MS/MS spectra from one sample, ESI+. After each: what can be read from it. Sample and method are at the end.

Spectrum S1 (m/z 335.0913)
TRACE [<10%]: m/z 81.0699 95.0855 257.0807 263.0699 270.0424 280.2635 289.0855 [C19H13O3+ (loss of CH2O2)] 290.0529 291.0650 [C18H11O4+ (loss of C2H4O)] 293.0583 298.2737 299.0701 [C20H11O3+ (loss of 2 H2O)] 300.0766 316.2845
MINOR [10-30%]: m/z 60.0446 318.0840
MAJOR [30-70%]: m/z 335.0910 [C20H15O5+ (precursor)]
DOMINANT [>70%]: m/z 317.0805 [C20H13O4+ (loss of H2O)]
Call: C20H15O5+; most likely C20H14O5 as [M+H]+. No structure assigned. Confidence 0.86. Eluted at 282 s.
Candidates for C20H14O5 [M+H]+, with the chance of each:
- 13% O=C1C=Cc2c3c4c(c(O)ccc4c4ccc(O)c1c24)C(O)CC3O (in silico)
- 4% O=C1CC2C(=C3c4c2ccc(O)c4C(=O)CC3O)c2cccc(O)c21 (in silico)
- 83% none of these

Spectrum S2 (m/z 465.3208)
MINOR [10-30%]: m/z 67.0543 [C5H7+] 95.0855 [C7H11+] 107.0491 [C7H7O+] 143.1066 [C8H15O2+] 287.2006 [C19H27O2+] 299.2366 [C21H31O+] 389.2682 [C24H37O4+ (loss of C3H8O2)] 429.2995 [C27H41O4+ (loss of 2 H2O)] 448.3143
MAJOR [30-70%]: m/z 113.0597 [C6H9O2+] 281.2262 393.2785 [C27H37O2+ (loss of H8O4)] 411.2890 [C27H39O3+ (loss of 3 H2O)]
DOMINANT [>70%]: m/z 85.0648 [C5H9O+] 251.1794 [C19H23+] 269.1899 447.3103 [C27H43O5+ (loss of H2O)] 465.3201 [C27H45O6+ (precursor)]
Call: C27H45O6+; most likely C27H44O6 as [M+H]+. No structure assigned. Confidence 0.81. Eluted at 283 s.

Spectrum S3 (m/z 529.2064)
TRACE [<10%]: m/z 83.0491 [C5H7O+] 133.0649 135.0441 159.0802 168.1018 175.1119 177.0910 [C11H13O2+] 187.0755 188.0832 191.1067 204.1101 219.1015 [C13H15O3+] 266.1104
MINOR [10-30%]: m/z 107.0492 [C7H7O+] 247.0965 [C14H15O4+]
MAJOR [30-70%]: m/z 139.0390 [C7H7O3+]
DOMINANT [>70%]: m/z 203.1067 [C13H15O2+] 265.1071 [C14H17O5+]
Call: C28H33O10+; most likely C14H16O5 as [2M+H]+. No structure assigned. Another ion of the same compound would help confirm this. Confidence 0.71. Eluted at 283 s.

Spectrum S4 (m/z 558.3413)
TRACE [<10%]: m/z 93.0699 [C7H9+] 95.0856 [C7H11+] 109.1012 [C8H13+] 119.0855 [C9H11+] 133.1013 150.0910 [C9H12NO+] 159.1169 [C12H15+] 194.0811 [C10H12NO3+] 302.1748 [C18H24NO3+] 320.1859 [C18H26NO4+] 360.2169 [C21H30NO4+]
MINOR [10-30%]: m/z 107.0856 [C8H11+] 123.0805 [C8H11O+] 133.0649 [C9H9O+] 149.0962 [C10H13O+] 378.2274 [C21H32NO5+]
MAJOR [30-70%]: m/z 168.1020 [C9H14NO2+]
DOMINANT [>70%]: m/z 107.0492 [C7H7O+]
Call: C32H48NO7+; most likely C32H47NO7 as [M+H]+. No structure assigned. Confidence 0.83. Eluted at 284 s.

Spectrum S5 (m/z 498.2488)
TRACE [<10%]: m/z 157.1012 [C12H13+]
MINOR [10-30%]: m/z 107.0855 [C8H11+] 119.0855 [C9H11+] 133.0648 [C9H9O+] 145.1012 [C11H13+] 147.1168 160.0882 [C11H12O+•] 168.1019 [C9H14NO2+] 173.0961 [C12H13O+] 194.0812 [C10H12NO3+] 201.0911 [C13H13O2+] 219.1015 [C13H15O3+] 274.1438 [C16H20NO3+] 436.2482 [C27H34NO4+ (loss of CH2O3)] 454.2588 [C27H36NO5+ (loss of CO2)]
MAJOR [30-70%]: m/z 175.1118 [C12H15O+] 480.2346
DOMINANT [>70%]: m/z 107.0491 [C7H7O+]
Call: Ion formula probably C28H36NO7+. Confidence 0.83. Eluted at 284 s.

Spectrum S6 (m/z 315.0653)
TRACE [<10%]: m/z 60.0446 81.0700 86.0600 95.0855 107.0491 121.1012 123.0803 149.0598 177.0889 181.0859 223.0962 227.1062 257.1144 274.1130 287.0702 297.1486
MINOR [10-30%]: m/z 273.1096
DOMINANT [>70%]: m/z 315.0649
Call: Precursor loses CO to 287.0702. Fragments with one fitting formula: 123.0803 C8H11O+, 107.0491 C7H7O+, 95.0855 C7H11+, 86.0600 C4H8NO+, 81.0700 C6H9+, 60.0446 C2H6NO+. Eluted at 285 s.

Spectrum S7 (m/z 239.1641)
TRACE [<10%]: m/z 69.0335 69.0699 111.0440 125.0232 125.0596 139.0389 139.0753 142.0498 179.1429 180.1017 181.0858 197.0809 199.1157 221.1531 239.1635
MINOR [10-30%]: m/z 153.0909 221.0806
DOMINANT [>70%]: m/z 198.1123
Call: Ion formula probably C14H23O3+. Much of the strong signal is not assigned to this ion. Eluted at 285 s.

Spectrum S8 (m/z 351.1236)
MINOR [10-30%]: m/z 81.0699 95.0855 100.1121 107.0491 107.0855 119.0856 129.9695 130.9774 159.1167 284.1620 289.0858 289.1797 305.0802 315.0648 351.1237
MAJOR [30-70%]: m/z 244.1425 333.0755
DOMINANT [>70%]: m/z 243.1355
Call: Fragments with one fitting formula: 159.1167 C12H15+, 119.0856 C9H11+, 107.0855 C8H11+, 107.0491 C7H7O+, 100.1121 C6H14N+, 95.0855 C7H11+, 81.0699 C6H9+. Eluted at 286 s.

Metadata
Organism: Alternaria
MS platform: Q Exactive
Run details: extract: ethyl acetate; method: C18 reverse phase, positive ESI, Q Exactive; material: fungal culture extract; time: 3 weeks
Study: Chemical and Genetic Fungal Diversity
Keywords: LCMS, ALTERNARIA
